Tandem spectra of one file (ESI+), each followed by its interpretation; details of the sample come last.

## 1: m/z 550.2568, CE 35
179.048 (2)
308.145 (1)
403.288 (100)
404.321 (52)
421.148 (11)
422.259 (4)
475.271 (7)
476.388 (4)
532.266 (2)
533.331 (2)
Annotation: Candidate ion formulas, none certain: C23H46NNaO8PS+ 0.17. Retention time: 72.3 min.

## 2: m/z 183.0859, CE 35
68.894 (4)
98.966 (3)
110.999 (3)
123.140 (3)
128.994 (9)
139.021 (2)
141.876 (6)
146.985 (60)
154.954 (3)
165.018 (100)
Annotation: Tentative composition C6H15O6+. A better scan would help confirm this. Much of the strong signal is not assigned to this ion. Retention time: 73.7 min.

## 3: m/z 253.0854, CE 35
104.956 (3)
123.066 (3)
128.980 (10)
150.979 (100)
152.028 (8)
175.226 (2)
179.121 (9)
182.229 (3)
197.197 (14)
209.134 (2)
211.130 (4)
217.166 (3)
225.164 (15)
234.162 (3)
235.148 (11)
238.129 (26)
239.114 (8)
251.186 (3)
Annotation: Tentative composition C16H13O3+. A better scan would help confirm this. Much of the strong signal is not assigned to this ion. Retention time: 74.5 min.

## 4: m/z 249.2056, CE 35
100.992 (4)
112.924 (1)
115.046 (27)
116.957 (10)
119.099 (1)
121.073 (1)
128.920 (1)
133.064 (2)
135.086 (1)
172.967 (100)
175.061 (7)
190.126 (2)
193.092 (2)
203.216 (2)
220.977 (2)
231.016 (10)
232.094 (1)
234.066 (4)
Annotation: Likely inorganic or metal-containing ion. A better scan would help confirm this. Retention time: 72.5 min.

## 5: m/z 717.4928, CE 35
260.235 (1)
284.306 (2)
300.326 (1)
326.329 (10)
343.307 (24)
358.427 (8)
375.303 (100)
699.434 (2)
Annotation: Candidate ion formulas, none certain: C36H70N4O8P+ 0.35. Retention time: 70.7 min.

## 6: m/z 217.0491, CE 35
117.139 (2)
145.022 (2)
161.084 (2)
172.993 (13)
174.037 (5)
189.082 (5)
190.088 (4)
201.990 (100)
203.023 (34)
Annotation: Tentative composition C12H9O4+. A better scan would help confirm this. Much of the strong signal is not assigned to this ion. Retention time: 71.4 min.

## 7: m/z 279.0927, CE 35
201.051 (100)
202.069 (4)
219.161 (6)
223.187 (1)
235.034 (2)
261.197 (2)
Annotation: [M+H]+ of C18H15OP; best candidate, uncertain: Triphenylphosphine oxide, O=P(c1ccccc1)(c1ccccc1)c1ccccc1. Much of the strong signal is not assigned to this ion. Retention time: 72.0 min.

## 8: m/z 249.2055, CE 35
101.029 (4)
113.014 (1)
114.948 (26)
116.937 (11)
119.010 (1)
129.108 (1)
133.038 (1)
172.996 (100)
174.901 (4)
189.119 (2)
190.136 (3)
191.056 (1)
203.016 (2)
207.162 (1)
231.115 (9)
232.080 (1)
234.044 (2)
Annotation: Likely inorganic or metal-containing ion. A better scan would help confirm this. Retention time: 72.5 min.

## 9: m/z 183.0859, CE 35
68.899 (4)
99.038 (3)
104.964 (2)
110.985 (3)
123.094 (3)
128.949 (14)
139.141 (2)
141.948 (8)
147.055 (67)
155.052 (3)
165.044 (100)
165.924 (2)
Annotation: Tentative composition C6H15O6+. A better scan would help confirm this. Much of the strong signal is not assigned to this ion. Retention time: 73.6 min.

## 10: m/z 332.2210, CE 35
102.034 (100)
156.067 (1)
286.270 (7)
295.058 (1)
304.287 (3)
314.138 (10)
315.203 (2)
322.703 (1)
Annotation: Candidate ion formulas, none certain: C20H30NO3+ 0.35. Fragments with one fitting formula: 102.034 C7H4N+. Retention time: 73.0 min.

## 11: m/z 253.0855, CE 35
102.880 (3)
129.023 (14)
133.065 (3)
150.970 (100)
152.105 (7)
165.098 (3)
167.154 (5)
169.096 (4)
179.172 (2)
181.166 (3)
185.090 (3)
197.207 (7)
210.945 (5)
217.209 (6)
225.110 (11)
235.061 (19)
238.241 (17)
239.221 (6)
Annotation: Tentative composition C16H13O3+. A better scan would help confirm this. Much of the strong signal is not assigned to this ion. Retention time: 74.6 min.

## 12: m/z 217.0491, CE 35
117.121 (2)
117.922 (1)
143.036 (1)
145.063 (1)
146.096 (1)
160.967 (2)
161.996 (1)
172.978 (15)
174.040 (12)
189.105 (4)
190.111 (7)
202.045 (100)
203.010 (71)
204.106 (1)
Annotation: Tentative composition C12H9O4+. A better scan would help confirm this. Much of the strong signal is not assigned to this ion. Retention time: 71.5 min.

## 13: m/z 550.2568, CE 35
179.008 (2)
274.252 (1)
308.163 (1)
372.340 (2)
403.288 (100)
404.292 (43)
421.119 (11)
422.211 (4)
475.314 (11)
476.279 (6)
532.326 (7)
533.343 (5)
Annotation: Candidate ion formulas, none certain: C23H46NNaO8PS+ 0.12. Retention time: 71.1 min.

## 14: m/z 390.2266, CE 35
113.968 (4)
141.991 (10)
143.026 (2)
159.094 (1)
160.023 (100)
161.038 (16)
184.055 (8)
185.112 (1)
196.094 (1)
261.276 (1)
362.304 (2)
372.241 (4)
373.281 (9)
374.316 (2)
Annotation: No annotation. Retention time: 72.1 min.

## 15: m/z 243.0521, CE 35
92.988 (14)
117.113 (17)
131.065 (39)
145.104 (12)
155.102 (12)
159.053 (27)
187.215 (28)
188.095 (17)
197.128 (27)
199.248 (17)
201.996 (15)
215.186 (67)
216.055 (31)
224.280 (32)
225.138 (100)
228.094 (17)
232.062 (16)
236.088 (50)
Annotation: Unknown. Retention time: 71.5 min.

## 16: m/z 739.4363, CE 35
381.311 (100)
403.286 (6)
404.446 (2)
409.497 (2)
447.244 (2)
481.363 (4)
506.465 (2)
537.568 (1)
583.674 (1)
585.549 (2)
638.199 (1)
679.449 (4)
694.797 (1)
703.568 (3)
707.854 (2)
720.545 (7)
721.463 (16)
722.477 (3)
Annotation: Candidate ion formulas, none certain: C34H69NaO13P+ 0.09. Retention time: 74.7 min.

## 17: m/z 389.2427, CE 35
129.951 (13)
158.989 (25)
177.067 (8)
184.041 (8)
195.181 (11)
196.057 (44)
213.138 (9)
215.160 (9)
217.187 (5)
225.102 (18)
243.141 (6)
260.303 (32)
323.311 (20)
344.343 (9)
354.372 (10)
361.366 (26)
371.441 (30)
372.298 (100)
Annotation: Tentative composition C22H33N2O4+. Another ion of the same compound would help confirm this. Much of the strong signal is not assigned to this ion. Retention time: 72.1 min.

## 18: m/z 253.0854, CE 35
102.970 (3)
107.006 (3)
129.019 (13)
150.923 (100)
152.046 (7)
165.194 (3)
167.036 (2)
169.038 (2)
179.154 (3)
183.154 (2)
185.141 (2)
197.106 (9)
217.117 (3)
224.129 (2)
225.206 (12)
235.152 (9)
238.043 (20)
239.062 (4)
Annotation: Unassigned. Retention time: 74.0 min.

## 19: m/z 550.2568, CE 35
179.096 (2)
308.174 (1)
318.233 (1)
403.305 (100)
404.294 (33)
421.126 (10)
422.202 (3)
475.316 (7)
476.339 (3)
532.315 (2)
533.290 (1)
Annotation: Candidate ion formulas, none certain: C23H46NNaO8PS+ 0.15. Retention time: 71.7 min.

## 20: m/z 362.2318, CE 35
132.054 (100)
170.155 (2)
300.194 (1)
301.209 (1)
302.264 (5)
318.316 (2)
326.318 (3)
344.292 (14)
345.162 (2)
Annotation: Tentative composition C21H32NO4+. Much of the strong signal is not assigned to this ion. Retention time: 73.9 min.

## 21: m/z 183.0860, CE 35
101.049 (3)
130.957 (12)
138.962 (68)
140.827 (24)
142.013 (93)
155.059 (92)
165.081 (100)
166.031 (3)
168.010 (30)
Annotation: Tentative composition C6H15O6+. Much of the strong signal is not assigned to this ion. Retention time: 73.1 min.

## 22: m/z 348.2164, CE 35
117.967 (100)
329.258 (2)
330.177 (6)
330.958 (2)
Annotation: Tentative composition C20H30NO4+. A better scan would help confirm this. Much of the strong signal is not assigned to this ion. Retention time: 72.0 min.

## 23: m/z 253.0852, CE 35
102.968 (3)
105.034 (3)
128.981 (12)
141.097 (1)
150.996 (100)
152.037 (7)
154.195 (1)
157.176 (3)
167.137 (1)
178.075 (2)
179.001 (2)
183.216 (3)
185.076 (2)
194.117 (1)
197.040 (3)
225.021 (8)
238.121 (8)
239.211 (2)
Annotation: Candidate ion formulas, none certain: C8H17N2O5S+ 0.20. Retention time: 73.4 min.

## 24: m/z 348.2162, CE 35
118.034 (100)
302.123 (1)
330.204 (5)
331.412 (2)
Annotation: Tentative composition C20H30NO4+. A better scan would help confirm this. Much of the strong signal is not assigned to this ion. Retention time: 72.0 min.

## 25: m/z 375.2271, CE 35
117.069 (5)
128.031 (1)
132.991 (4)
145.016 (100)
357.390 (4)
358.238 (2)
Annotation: Candidate ion formulas, none certain: C21H31N2O4+ 0.48. Retention time: 71.7 min.

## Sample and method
Listed for the study as a whole: Petroselinum crispum, blank sample
Acquired on: LTQ-FT (Thermo Fisher Scientific)
This injection: treatment: cultivation shelf grown; tissue: root; cultivar: Paramount; organism: Petroselinum crispum
Dataset: LC-MS analysis of parsley
Repository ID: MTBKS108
